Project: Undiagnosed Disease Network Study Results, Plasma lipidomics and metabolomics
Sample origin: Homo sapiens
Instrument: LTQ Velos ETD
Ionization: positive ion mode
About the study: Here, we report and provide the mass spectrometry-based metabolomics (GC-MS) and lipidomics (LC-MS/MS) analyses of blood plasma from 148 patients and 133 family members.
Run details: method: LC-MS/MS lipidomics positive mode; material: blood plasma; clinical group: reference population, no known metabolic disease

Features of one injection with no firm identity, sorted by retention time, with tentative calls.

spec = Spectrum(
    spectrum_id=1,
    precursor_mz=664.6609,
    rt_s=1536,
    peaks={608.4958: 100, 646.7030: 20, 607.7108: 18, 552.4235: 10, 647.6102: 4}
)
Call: Ion formula probably C43H86NO3+. This scan alone may not settle the call. Some main peaks are unassigned, so the spectrum may be mixed.

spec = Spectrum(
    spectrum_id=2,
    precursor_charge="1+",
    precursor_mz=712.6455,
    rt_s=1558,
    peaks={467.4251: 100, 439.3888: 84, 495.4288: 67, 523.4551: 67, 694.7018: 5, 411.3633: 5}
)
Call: Ion formula C43H86NO6+; adduct and structure open.

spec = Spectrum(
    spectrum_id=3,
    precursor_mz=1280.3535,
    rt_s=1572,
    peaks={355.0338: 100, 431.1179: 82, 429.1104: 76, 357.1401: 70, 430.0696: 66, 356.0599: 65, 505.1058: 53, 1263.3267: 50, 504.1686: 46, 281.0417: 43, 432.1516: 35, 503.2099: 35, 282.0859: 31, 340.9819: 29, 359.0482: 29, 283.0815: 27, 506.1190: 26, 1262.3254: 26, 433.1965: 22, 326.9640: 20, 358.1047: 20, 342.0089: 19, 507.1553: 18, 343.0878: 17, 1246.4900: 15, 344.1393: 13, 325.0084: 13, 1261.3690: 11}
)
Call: Likely siloxane background ion. This scan alone may not settle the call. (p = 0.93)

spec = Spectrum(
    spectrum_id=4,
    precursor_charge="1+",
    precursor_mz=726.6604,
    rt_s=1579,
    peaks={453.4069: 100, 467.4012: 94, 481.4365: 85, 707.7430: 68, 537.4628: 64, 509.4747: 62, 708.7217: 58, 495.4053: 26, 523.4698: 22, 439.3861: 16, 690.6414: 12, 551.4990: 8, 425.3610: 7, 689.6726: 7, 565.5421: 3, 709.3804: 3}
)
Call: Ion formula probably C44H88NO6+.

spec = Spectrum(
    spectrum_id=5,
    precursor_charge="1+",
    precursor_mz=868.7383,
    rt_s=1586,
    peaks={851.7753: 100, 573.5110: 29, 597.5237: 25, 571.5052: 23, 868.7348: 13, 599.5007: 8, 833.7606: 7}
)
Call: Ion formula C55H98NO6+; adduct and structure open. This scan alone may not settle the call. Some main peaks are unassigned, so the spectrum may be mixed.

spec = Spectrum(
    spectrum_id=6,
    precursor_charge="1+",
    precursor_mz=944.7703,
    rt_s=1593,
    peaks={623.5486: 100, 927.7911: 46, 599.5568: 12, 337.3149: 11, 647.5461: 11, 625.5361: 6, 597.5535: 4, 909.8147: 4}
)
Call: Ion formula probably C61H102NO6+. (p = 0.84).
Assigned peaks: 647.5461 C40H73NO5+• | 625.5361 C45H69O+ | 599.5568 C44H71+

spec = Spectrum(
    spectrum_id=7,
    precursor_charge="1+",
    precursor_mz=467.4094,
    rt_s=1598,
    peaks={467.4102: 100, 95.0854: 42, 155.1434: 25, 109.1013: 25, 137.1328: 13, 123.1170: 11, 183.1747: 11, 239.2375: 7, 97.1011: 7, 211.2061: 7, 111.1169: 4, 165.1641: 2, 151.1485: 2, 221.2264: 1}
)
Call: Ion formula probably C29H55O4+. (p = 0.66).
Assigned peaks: 467.4102 precursor | 239.2375 C16H31O+ | 211.2061 C14H27O+ | 183.1747 C12H23O+ | 165.1641 C12H21+ | 155.1434 C10H19O+ | 151.1485 C11H19+ | 137.1328 C10H17+ | 123.1170 C9H15+ | 111.1169 C8H15+ | 109.1013 C8H13+ | 97.1011 C7H13+ | 95.0854 C7H11+

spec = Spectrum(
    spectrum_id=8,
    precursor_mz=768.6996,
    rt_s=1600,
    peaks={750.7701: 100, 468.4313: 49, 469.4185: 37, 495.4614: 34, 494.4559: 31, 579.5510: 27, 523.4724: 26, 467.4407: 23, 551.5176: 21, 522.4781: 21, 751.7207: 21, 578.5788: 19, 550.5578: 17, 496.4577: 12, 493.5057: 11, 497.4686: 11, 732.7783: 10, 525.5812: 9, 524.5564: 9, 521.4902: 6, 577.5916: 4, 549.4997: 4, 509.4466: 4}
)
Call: Ion formula probably C47H92NO6+. The selected precursor is its M+2 isotope peak.

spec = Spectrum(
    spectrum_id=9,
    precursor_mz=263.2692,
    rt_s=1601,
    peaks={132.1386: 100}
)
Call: Ion formula probably C14H35N2O2+. (p = 0.74).
Assigned peaks: 132.1386 C7H18NO+

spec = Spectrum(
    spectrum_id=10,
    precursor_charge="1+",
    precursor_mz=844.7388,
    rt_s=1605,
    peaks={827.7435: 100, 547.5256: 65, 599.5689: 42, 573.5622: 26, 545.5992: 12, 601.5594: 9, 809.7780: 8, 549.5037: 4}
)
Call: Ion formula C53H98NO6+; adduct and structure open. This scan alone may not settle the call.

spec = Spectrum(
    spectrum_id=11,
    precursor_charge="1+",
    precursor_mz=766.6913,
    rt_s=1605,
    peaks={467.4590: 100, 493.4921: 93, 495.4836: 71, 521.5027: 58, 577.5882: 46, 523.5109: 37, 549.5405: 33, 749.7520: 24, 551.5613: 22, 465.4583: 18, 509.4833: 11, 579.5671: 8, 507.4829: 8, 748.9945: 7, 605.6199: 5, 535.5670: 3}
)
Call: Ion formula C47H92NO6+; adduct and structure open. This scan alone may not settle the call.

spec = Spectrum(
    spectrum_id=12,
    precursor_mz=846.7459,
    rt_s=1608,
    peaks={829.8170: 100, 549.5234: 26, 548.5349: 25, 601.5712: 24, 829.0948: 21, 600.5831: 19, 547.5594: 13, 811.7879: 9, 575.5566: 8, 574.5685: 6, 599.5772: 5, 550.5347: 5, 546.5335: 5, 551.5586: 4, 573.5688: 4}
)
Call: Ion formula probably C53H98NO6+. The selected precursor is its M+2 isotope peak.

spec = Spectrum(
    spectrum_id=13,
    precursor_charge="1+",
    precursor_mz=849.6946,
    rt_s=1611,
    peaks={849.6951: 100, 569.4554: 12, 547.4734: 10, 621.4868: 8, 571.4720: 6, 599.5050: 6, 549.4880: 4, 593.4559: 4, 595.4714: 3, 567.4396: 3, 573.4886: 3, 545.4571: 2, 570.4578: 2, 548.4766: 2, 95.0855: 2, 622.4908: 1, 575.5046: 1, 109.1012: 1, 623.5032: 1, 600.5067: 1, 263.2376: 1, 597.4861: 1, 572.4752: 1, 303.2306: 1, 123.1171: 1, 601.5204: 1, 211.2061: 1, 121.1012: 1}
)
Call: Ion formula probably C53H94NaO6+.
Assigned peaks: 849.6951 precursor | 621.4868 C39H66NaO4+ | 601.5204 C39H69O4+ | 599.5050 C39H67O4+ | 593.4559 C37H62NaO4+ | 575.5046 C37H67O4+ | 547.4734 C35H63O4+ | 303.2306 C18H32NaO2+ | 263.2376 C18H31O+ | 211.2061 C14H27O+ | 123.1171 C9H15+ | 121.1012 C9H13+ | 109.1012 C8H13+ | 95.0855 C7H11+

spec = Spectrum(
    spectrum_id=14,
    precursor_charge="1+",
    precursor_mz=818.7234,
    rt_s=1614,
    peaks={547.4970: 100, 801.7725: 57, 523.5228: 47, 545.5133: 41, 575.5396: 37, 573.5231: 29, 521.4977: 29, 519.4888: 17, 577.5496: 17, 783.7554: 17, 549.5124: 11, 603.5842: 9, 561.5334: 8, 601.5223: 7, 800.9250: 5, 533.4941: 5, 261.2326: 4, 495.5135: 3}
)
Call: Ion formula probably C51H96NO6+. (p = 0.76).
Assigned peaks: 601.5223 C39H69O4+ | 575.5396 C38H71O3+ | 573.5231 C38H69O3+ | 547.4970 C35H65NO3+• | 545.5133 C33H69O5+ | 533.4941 C35H65O3+ | 523.5228 C38H67+

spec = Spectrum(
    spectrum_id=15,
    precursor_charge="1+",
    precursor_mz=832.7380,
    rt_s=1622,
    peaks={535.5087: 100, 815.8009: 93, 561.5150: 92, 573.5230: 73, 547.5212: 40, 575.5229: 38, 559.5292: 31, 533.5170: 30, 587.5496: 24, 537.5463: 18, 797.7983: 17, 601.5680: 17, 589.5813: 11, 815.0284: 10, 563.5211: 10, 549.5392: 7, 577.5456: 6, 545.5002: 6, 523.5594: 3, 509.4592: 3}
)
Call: Ion formula probably C52H98NO6+. Class: Glycerolipids. (p = 0.78).
Assigned peaks: 575.5229 C34H71O6+ | 573.5230 C38H69O3+ | 559.5292 C34H71O5+ | 535.5087 C35H67O3+

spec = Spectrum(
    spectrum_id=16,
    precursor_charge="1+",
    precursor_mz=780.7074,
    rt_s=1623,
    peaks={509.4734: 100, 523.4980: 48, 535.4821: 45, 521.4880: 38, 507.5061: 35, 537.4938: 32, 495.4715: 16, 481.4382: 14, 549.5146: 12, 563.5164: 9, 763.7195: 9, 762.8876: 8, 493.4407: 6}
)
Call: Ion formula probably C48H94NO6+.

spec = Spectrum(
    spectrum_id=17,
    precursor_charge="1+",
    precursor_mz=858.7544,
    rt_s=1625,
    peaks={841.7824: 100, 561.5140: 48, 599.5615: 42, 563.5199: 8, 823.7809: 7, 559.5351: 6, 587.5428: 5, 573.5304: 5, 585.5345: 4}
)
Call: Ion formula probably C54H100NO6+. Some main peaks are unassigned, so the spectrum may be mixed.

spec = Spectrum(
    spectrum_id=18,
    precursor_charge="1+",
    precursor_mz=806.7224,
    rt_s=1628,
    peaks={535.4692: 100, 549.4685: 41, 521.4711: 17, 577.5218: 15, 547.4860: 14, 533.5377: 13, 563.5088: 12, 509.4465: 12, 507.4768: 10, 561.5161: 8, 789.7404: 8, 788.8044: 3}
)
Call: Ion formula C50H96NO6+; adduct and structure open. This scan alone may not settle the call.

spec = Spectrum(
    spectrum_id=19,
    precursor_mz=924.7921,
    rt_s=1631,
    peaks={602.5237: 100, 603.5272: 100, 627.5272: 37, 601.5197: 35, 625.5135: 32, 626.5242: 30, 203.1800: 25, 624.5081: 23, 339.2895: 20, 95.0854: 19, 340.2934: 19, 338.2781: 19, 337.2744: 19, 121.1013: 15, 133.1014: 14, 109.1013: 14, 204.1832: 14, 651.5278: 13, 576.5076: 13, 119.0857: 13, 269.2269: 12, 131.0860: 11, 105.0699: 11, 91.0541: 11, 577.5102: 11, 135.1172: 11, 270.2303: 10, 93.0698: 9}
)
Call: Ion formula C59H104NO6+; adduct and structure open. The selected precursor is its M+2 isotope peak.
